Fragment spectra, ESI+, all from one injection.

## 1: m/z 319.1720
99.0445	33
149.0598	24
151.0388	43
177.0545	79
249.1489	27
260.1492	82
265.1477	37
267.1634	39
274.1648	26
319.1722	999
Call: Best ion formula, uncertain: C13H28NaO7+. Another ion of the same compound would help confirm this. RT 118 s.

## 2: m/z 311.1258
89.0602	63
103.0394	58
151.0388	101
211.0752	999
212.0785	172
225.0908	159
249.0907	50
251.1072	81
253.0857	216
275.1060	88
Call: Low-mass fragments fit 103.0394 C4H7O3+, 89.0602 C4H9O2+. Tentative formulas, best first: C11H23N2O6S+, score 0.12. RT 118 s.

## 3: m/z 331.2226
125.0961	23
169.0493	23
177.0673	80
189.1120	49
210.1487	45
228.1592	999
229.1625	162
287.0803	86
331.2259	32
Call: Tentative formulas, best first: C16H31N2O5+, score 0.54. The first would be C16H30N2O5 as [M+H]+. Assuming C16H31N2O5+: fragment formulas: 228.1592 C12H22NO3+, 210.1487 C12H20NO2+, 189.1120 C9H17O4+. RT 118 s.

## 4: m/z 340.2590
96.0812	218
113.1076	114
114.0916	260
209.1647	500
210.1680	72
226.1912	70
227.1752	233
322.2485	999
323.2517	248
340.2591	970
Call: Precursor loses H2O to 322.2485. Main product ions: 322.2485 C18H32N3O2+, 209.1647 C12H21N2O+. Likely O=C1CCCCCNC(=O)CCCCCNC(=O)CCCCCN1 (C18H33N3O3, [M+H]+). (p = 0.73). RT 119 s.
Possible structures for C18H33N3O3 [M+H]+ (probability): O=C1CCCCCNC(=O)CCCCCNC(=O)CCCCCN1: 0.73; none of these: 0.27

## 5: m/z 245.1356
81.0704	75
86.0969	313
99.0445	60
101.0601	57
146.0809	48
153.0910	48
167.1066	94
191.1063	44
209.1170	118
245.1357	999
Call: Low-mass fragments fit 81.0704 C6H9+. RT 120 s.

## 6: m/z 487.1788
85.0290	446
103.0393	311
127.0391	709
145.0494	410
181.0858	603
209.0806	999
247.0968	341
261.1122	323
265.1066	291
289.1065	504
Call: Low-mass fragments fit 127.0391 C6H7O3+, 103.0393 C4H7O3+, 85.0290 C4H5O2+. RT 121 s.

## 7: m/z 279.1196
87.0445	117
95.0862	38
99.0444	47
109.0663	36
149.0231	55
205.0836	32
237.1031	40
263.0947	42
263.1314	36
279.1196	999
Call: Low-mass fragments fit 99.0444 C5H7O2+, 95.0862 C7H11+, 87.0445 C4H7O2+. RT 122 s.

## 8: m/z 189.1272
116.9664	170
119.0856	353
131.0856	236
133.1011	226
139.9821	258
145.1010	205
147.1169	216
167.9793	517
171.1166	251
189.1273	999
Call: Precursor loses H2O to 171.1166, C2H2O to 147.1169. Main product ions: 171.1166 C13H15+, 131.0856 C10H11+, 119.0856 C9H11+. The ion is C13H17O+. RT 122 s.

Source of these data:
Source given for the study: environmental samples
Mass spectrometer: Q Exactive
Preparation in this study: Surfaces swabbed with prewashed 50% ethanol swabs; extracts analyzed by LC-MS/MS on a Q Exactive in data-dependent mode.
Material: surface swab
Setting: roommates apartment
Extract: 50% ethanol swab
Study: MS Human Habitat Group 4
